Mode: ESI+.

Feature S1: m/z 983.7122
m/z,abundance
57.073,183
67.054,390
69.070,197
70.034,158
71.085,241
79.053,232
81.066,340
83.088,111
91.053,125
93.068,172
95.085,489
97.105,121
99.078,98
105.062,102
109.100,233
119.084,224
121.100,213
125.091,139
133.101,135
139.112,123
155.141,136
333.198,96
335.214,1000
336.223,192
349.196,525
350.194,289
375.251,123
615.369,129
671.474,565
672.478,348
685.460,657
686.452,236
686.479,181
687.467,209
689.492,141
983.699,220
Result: The ion is C57H100NaO11+. Estimated probability 0.96. Observed at 211 s.
Annotated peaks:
- 67.054: C5H7+
- 69.070: C5H9+
- 71.085: C5H11+
- 95.085: C7H11+
- 109.100: C8H13+
- 119.084: C9H11+
- 133.101: C10H13+
- 139.112: C9H15O+
- 155.141: C10H19O+

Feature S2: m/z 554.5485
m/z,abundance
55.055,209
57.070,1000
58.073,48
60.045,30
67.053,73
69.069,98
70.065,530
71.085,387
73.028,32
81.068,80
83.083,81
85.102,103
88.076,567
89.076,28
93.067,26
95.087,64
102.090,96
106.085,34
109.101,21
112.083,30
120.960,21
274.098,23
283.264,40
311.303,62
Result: Best ion formula, uncertain: C35H72NO3+. Estimated probability 0.88. Observed at 211 s.
Annotated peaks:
- 55.055: C4H7+
- 57.070: C4H9+
- 67.053: C5H7+
- 69.069: C5H9+
- 71.085: C5H11+
- 81.068: C6H9+
- 85.102: C6H13+

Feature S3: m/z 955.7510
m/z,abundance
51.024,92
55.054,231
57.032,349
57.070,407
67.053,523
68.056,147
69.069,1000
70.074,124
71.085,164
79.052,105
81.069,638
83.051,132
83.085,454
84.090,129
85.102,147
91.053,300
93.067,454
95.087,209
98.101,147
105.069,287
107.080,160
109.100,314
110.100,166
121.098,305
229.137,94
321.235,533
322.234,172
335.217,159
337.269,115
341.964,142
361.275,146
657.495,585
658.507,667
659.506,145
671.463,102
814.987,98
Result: Best ion formula, uncertain: C57H104NaO9+. Observed at 211 s.
Annotated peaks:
- 51.024: C4H3+
- 55.054: C4H7+
- 57.032: C3H5O+
- 57.070: C4H9+
- 69.069: C5H9+
- 71.085: C5H11+
- 81.069: C6H9+
- 83.085: C6H11+
- 85.102: C6H13+
- 95.087: C7H11+
- 335.217: C18H32NaO4+
- 337.269: C19H38NaO3+
- 361.275: C23H37O3+

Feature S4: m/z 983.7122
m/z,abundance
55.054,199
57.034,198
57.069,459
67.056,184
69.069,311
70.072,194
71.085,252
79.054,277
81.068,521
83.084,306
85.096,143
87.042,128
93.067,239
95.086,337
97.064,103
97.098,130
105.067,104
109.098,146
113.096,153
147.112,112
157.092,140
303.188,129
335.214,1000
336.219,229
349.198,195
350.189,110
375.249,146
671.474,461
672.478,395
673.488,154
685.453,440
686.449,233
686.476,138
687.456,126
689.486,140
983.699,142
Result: Best ion formula, uncertain: C57H100NaO11+. This scan alone may not settle the call. Estimated probability 0.70. Observed at 211 s.
Annotated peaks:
- 55.054: C4H7+
- 57.034: C3H5O+
- 57.069: C4H9+
- 69.069: C5H9+
- 71.085: C5H11+
- 79.054: C6H7+
- 83.084: C6H11+
- 95.086: C7H11+
- 97.064: C6H9O+
- 113.096: C7H13O+

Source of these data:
Source: Antarctic bacteria
Instrument: Agilent QTOF
This injection: medium: ES
Study: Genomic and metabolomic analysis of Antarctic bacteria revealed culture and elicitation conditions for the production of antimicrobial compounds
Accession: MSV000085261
